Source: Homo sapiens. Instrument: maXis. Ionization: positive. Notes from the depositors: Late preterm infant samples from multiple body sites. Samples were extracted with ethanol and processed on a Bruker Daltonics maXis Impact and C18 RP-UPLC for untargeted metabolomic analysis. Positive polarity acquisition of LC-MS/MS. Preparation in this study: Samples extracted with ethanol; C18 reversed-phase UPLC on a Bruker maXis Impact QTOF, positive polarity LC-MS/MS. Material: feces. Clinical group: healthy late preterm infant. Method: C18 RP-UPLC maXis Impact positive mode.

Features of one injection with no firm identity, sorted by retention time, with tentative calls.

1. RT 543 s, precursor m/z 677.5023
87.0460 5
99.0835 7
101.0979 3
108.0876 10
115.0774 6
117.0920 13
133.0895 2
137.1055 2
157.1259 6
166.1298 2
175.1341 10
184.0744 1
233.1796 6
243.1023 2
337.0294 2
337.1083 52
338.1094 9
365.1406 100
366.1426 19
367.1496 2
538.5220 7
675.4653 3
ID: Best ion formula, uncertain: C37H70N2NaO7+. A better scan would help confirm this.

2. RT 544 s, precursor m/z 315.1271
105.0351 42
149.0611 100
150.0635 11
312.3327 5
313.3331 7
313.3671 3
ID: Likely Diethylene glycol dibenzoate, O=C(OCCOCCOC(=O)c1ccccc1)c1ccccc1 or a close isomer (C18H18O5, [M+H]+).
Fragment ions: 105.0351: C7H5O+; 149.0611: C9H9O2+
Ranked candidates for C18H18O5 [M+H]+: Diethylene glycol dibenzoate, O=C(OCCOCCOC(=O)c1ccccc1)c1ccccc1 45%; none of these 55%

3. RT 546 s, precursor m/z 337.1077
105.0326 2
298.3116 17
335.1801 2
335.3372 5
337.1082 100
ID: Best ion formula, uncertain: C18H18NaO5+. A better scan would help confirm this.

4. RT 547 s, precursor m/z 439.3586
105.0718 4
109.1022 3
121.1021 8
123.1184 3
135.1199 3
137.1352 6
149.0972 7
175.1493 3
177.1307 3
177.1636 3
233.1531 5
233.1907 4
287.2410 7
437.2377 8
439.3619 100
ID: Ion formula C30H47O2+; adduct and structure open. A better scan would help confirm this.
Fragment ions: 105.0718: C8H9+; 109.1022: C8H13+; 121.1021: C9H13+; 123.1184: C9H15+; 149.0972: C10H13O+; 175.1493: C13H19+; 177.1636: C13H21+; 233.1531: C15H21O2+; 233.1907: C16H25O+; 287.2410: C20H31O+; 439.3619: C30H47O2+ (precursor)

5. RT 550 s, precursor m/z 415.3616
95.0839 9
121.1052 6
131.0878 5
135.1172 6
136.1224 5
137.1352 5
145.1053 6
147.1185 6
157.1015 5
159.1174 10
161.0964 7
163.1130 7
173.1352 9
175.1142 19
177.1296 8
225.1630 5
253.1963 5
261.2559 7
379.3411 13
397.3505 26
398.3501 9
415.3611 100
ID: C28H47O2+; most likely C28H46O2 as [M+H]+. No structure assigned. Class: Steroids and steroid derivatives.
Fragment ions: 131.0878: C10H11+; 135.1172: C10H15+; 147.1185: C11H15+; 157.1015: C12H13+; 159.1174: C12H15+; 161.0964: C11H13O+; 163.1130: C11H15O+; 173.1352: C13H17+; 175.1142: C12H15O+; 177.1296: C12H17O+; 225.1630: C17H21+; 261.2559: C19H33+; 379.3411: C28H43+; 397.3505: C28H45O+; 415.3611: C28H47O2+ (precursor)
Ranked candidates for C28H46O2 [M+H]+: CC(C)C(C)CCC(C)C1CCC2C3C(C=O)=C4CC(O)CCC4(C)C3CCC12C 17%; 7-Ketocampesterol, CC(C)C(C)CCC(C)C1CCC2C3C(=O)C=C4CC(O)CCC4(C)C3CCC12C 12%; CCC(CCCC1CCC2C3C(=O)C=C4CC(O)CCC4(C)C3CCC12C)C(C)C 3%; none of these 68%

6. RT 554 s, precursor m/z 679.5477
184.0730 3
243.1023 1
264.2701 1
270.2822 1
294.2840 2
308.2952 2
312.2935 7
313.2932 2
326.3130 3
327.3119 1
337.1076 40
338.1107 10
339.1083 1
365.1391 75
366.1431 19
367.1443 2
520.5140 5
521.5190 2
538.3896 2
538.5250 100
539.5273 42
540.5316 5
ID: Best ion formula, uncertain: C36H76N2O7P+.
Fragment ions: 312.2935: C19H38NO2+; 520.5140: C34H66NO2+; 538.5250: C34H68NO3+

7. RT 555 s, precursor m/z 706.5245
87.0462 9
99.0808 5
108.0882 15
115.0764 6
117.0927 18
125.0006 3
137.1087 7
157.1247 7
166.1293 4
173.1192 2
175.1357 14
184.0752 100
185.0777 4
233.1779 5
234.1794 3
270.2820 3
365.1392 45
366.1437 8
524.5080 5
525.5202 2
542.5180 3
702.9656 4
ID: Small ions: 157.1247 C9H17O2+, 137.1087 C8H13N2+, 87.0462 C4H7O2+.

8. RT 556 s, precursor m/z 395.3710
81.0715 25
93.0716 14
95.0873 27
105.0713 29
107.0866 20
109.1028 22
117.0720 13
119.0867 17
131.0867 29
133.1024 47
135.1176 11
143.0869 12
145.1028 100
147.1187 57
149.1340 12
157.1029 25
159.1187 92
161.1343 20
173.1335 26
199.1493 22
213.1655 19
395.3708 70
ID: Best ion formula, uncertain: C29H47+. Class: Steroids and steroid derivatives.
Fragment ions: 81.0715: C6H9+; 93.0716: C7H9+; 95.0873: C7H11+; 105.0713: C8H9+; 107.0866: C8H11+; 109.1028: C8H13+; 117.0720: C9H9+; 119.0867: C9H11+; 131.0867: C10H11+; 133.1024: C10H13+; 135.1176: C10H15+; 143.0869: C11H11+; 145.1028: C11H13+; 147.1187: C11H15+; 149.1340: C11H17+; 157.1029: C12H13+; 159.1187: C12H15+; 161.1343: C12H17+; 173.1335: C13H17+; 199.1493: C15H19+; 213.1655: C16H21+; 395.3708: C29H47+ (precursor)
Ranked candidates: Ikshusterol, CCC(CCC(C)C1CCC2C3C(O)C=C4CC(O)CCC4(C)C3CCC12C)C(C)C as [M+H-2H2O]+ 19%; Stigmast-4-ene-3,6-diol, CCC(CCC(C)C1CCC2C3CC(O)C4=CC(O)CCC4(C)C3CCC12C)C(C)C as [M+H-2H2O]+ 4%; CCC(CCC(C)C1CCC2C3C=CC4=CC=CCC4(C)C3CCC12C)C(C)C as [M+H]+ 4%; none of these 73%

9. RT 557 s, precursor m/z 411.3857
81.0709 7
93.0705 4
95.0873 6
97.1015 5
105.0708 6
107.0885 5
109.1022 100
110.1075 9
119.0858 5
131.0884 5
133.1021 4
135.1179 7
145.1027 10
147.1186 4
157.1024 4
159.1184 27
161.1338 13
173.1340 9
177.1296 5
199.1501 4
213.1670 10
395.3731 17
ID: C26H51O3+; most likely C26H50O3 as [M+H]+. No structure assigned. A better scan would help confirm this.
Fragment ions: 81.0709: C6H9+; 93.0705: C7H9+; 95.0873: C7H11+; 97.1015: C7H13+; 105.0708: C8H9+; 109.1022: C8H13+; 119.0858: C9H11+; 133.1021: C10H13+; 135.1179: C10H15+; 145.1027: C11H13+; 147.1186: C11H15+; 159.1184: C12H15+; 161.1338: C12H17+; 173.1340: C13H17+; 177.1296: C12H17O+

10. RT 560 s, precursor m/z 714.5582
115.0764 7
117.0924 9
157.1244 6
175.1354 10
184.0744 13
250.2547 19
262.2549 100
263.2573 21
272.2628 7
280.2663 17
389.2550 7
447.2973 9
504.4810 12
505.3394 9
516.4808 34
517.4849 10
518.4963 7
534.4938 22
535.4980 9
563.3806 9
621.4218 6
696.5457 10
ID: Tentatively the lipid HexCer 34:2;O3 (C40H75NO9, [M+H]+).
Fragment ions: 115.0764: C6H11O2+; 117.0924: C6H13O2+; 157.1244: C9H17O2+; 175.1354: C9H19O3+; 250.2547: C17H32N+; 262.2549: C18H32N+; 272.2628: C16H34NO2+; 280.2663: C18H34NO+; 389.2550: C20H37O7+; 447.2973: C23H43O8+; 504.4810: C33H62NO2+; 505.3394: C26H49O9+; 516.4808: C34H62NO2+; 518.4963: C34H64NO2+; 534.4938: C34H64NO3+; 696.5457: C40H74NO8+

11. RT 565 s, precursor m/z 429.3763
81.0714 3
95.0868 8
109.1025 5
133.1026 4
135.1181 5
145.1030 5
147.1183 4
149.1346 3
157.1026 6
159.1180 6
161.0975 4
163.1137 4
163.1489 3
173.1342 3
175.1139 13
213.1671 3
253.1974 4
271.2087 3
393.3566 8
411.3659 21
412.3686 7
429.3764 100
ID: Tentatively CCC(CCC(C)C1CCC2C3C(=O)C=C4CC(O)CCC4(C)C3CCC12C)C(C)C or a related isomer (C29H48O2, [M+H]+). Class: Steroids and steroid derivatives.
Fragment ions: 81.0714: C6H9+; 95.0868: C7H11+; 109.1025: C8H13+; 133.1026: C10H13+; 135.1181: C10H15+; 145.1030: C11H13+; 147.1183: C11H15+; 149.1346: C11H17+; 157.1026: C12H13+; 159.1180: C12H15+; 161.0975: C11H13O+; 163.1137: C11H15O+; 163.1489: C12H19+; 173.1342: C13H17+; 175.1139: C12H15O+; 213.1671: C16H21+; 271.2087: C19H27O+; 393.3566: C29H45+; 411.3659: C29H47O+; 429.3764: C29H49O2+ (precursor)
Ranked candidates for C29H48O2 [M+H]+: CCC(CCC(C)C1CCC2C3C(=O)C=C4CC(O)CCC4(C)C3CCC12C)C(C)C 24%; 6alpha-hydroxystigmast-4-en-3-one, CCC(CCC(C)C1CCC2C3CC(O)C4=CC(=O)CCC4(C)C3CCC12C)C(C)C 10%; CCC(CCC(C)C1CCC2C3C(C=O)=C4CC(O)CCC4(C)C3CCC12C)C(C)C 5%; none of these 61%

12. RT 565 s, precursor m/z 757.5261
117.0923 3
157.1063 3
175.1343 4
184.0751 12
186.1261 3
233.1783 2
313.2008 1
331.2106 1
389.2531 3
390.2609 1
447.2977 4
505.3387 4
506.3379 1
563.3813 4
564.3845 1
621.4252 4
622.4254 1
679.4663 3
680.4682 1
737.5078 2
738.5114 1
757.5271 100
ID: Best ion formula, uncertain: C42H75N2NaO6P+. This ion alone may not settle the call.
Fragment ions: 117.0923: C6H13O2+; 175.1343: C9H19O3+; 186.1261: C11H17NNa+; 757.5271: C42H75N2NaO6P+ (precursor)

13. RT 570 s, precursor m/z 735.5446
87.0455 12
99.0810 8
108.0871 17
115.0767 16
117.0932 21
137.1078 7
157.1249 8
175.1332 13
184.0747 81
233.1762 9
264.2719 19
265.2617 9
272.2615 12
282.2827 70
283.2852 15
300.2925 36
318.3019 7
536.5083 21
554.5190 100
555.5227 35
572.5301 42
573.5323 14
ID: Best ion formula, uncertain: C42H76N2O6P+. A better scan would help confirm this.
Fragment ions: 87.0455: C4H7O2+; 99.0810: C6H11O+; 115.0767: C6H11O2+; 117.0932: C6H13O2+; 157.1249: C9H17O2+; 175.1332: C9H19O3+; 264.2719: C18H34N+; 272.2615: C16H34NO2+; 282.2827: C18H36NO+; 300.2925: C18H38NO2+; 318.3019: C18H40NO3+; 536.5083: C34H66NO3+

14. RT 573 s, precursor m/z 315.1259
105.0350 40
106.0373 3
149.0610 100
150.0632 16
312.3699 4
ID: Likely Diethylene glycol dibenzoate, O=C(OCCOCCOC(=O)c1ccccc1)c1ccccc1 or a close isomer (C18H18O5, [M+H]+).
Fragment ions: 105.0350: C7H5O+; 149.0610: C9H9O2+
Ranked candidates for C18H18O5 [M+H]+: Diethylene glycol dibenzoate, O=C(OCCOCCOC(=O)c1ccccc1)c1ccccc1 45%; none of these 55%

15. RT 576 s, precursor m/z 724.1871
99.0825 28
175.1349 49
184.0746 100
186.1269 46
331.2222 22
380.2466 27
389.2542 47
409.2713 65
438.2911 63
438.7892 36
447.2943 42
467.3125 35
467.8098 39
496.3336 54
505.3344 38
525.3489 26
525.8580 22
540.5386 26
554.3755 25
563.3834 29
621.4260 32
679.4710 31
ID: Small ions: 99.0825 C6H11O+.

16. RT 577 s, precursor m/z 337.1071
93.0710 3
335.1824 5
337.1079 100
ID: Best ion formula, uncertain: C18H18NaO5+. A better scan would help confirm this.

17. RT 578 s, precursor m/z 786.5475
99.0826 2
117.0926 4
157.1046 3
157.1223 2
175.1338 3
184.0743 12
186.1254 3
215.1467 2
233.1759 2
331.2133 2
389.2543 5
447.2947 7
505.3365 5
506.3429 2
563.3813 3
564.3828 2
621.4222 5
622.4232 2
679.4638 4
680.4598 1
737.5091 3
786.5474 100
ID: Best ion formula, uncertain: C44H78NNaO7P+. This ion alone may not settle the call.
Fragment ions: 99.0826: C6H11O+; 117.0926: C6H13O2+; 157.1223: C9H17O2+; 175.1338: C9H19O3+; 186.1254: C11H17NNa+; 233.1759: C12H25O4+; 786.5474: C44H78NNaO7P+ (precursor)

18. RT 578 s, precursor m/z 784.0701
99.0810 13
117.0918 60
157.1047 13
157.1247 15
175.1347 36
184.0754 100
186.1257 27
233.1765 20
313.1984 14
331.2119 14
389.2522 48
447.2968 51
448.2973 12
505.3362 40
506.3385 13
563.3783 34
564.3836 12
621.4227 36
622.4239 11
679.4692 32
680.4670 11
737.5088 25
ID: Small ions: 157.1247 C9H17O2+.

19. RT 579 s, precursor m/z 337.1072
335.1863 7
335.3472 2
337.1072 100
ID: Best ion formula, uncertain: C18H18NaO5+. A better scan would help confirm this.

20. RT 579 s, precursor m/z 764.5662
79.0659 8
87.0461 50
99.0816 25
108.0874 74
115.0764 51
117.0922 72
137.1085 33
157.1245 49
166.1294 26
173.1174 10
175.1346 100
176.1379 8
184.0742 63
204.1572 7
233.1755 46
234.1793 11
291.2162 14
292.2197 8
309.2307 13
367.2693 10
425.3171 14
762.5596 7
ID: Tentatively the lipid PC O-36:6 (C44H78NO7P, [M+H]+). A better scan would help confirm this.
Fragment ions: 87.0461: C4H7O2+; 99.0816: C6H11O+; 115.0764: C6H11O2+; 117.0922: C6H13O2+; 157.1245: C9H17O2+; 173.1174: C9H17O3+; 175.1346: C9H19O3+; 184.0742: C5H15NO4P+; 233.1755: C12H25O4+; 425.3171: C25H46O3P+

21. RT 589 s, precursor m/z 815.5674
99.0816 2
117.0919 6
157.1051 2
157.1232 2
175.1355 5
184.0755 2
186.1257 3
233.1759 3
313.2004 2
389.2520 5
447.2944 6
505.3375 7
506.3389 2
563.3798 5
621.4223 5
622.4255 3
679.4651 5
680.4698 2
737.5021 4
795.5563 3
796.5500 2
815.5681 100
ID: Best ion formula, uncertain: C46H81NaO8P+. This ion alone may not settle the call.
Fragment ions: 99.0816: C6H11O+; 117.0919: C6H13O2+; 157.1232: C9H17O2+; 175.1355: C9H19O3+; 233.1759: C12H25O4+; 815.5681: C46H81NaO8P+ (precursor)

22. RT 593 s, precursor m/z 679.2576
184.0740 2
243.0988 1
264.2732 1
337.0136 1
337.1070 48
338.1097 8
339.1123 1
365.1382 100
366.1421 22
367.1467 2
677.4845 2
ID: Candidate ion formulas, none certain: C40H39O10+, score 0.19.
